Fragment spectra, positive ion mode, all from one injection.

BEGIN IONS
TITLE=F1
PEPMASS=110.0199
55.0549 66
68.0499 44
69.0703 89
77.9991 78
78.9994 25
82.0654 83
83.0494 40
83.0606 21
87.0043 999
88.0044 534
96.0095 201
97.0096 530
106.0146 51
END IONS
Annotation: Likely magnesium adduct ion: MgC2H4N3O+. This scan alone may not settle the call. It comes off at 8.3 min. Collision energy 30.

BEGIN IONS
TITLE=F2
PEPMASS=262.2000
70.0656 187 C4H8N+
84.0447 35 C4H6NO+
86.0966 116 C5H12N+
87.0999 57
88.0759 54 C4H10NO+
102.0549 30 C4H8NO2+
104.0528 29
106.0861 32 C4H12NO2+
116.0704 69 C5H10NO2+
120.0805 61 C8H10N+
132.1014 62 C6H14NO2+
133.1050 61
244.1896 174 C13H26NO3+
262.2000 999 precursor
END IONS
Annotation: Tentative composition C13H28NO4+. It comes off at 8.3 min. Collision energy 30.

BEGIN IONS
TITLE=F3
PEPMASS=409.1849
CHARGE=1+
70.0656 531 C4H8N+
84.0447 356 C4H6NO+
86.0967 730 C5H12N+
102.0551 223 C4H8NO2+
120.0805 581 C8H10N+
129.1017 172 C6H13N2O+
166.0855 499 C9H12NO2+
181.0599 275 C8H9N2O3+
188.0698 999 C11H10NO2+
199.0704 179 C8H11N2O4+
201.1225 632 C9H17N2O3+
205.0962 359 C11H13N2O2+
217.0806 539
245.0754 311
END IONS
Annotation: Composition C22H25N4O4+; not identified further. This scan alone may not settle the call. It comes off at 8.3 min. Collision energy 30.
Possible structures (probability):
Tryptophan, NC(Cc1c[nH]c2ccccc12)C(=O)O as [2M+H]+ (0.20)
NCC(=O)NC(Cc1ccccc1)C(=O)NC(Cc1c[nH]c2ccccc12)C(=O)O as [M+H]+ (0.07)
other (0.73)

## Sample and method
Species: Homo sapiens
Material: colorectal cancer cells
Method: positive mode, HSS T3 reversed phase
Treatment: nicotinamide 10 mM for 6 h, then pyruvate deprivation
Genotype: SIRT3 knockdown (shSIRT3)
Strain: RKO
Time: 72 h pyruvate deprivation
Dataset: SIRT3 induces cell senescence via regulating deacetylation of SLC25A13 in colorectal cancer
Accession: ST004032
